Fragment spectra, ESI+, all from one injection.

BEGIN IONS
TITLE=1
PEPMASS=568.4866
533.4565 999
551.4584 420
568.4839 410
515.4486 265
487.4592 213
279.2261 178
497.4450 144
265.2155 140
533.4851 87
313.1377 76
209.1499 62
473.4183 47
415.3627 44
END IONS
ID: Tentative composition C34H66NO5+. (p = 0.58). RT 3.3 min.
Annotated peaks: 265.2155 = C17H29O2+; 473.4183 = C28H57O5+ (C6H9N lost); 515.4486 = C34H59O3+ (2 H2O + NH3 lost); 533.4565 = C34H61O4+ (H2O + NH3 lost)

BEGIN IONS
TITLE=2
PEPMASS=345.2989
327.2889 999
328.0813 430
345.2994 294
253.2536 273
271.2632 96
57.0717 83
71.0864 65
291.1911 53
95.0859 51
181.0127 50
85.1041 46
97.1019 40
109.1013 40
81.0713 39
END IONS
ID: C20H41O4+; most likely C20H40O4 as [M+H]+. No structure assigned. A better scan would help confirm this. (p = 0.87). RT 3.3 min.
Annotated peaks: 71.0864 = C5H11+; 95.0859 = C7H11+; 97.1019 = C7H13+; 253.2536 = C17H33O+ (C3H8O3 lost); 271.2632 = C17H35O2+ (C3H6O2 lost); 327.2889 = C20H39O3+ (H2O lost); 345.2994 = C20H41O4+ (precursor)

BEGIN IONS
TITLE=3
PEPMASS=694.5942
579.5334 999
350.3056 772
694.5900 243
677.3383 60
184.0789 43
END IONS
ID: Formula candidates: C42H80NO6+ (75% of fragment height). The first would be C42H76O6 as [M+NH4]+. Under C42H80NO6+: assigned ions: 579.5334 C37H71O4+, 350.3056 C22H40NO2+. RT 3.3 min.

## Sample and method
Species: Homo sapiens
Clinical group: metabolic syndrome
Time: visit 4
Material: plasma
Title: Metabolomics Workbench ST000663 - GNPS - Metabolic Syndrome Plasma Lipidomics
Keywords: Metabolomics Workbench, ST000663, MS analysis
MassIVE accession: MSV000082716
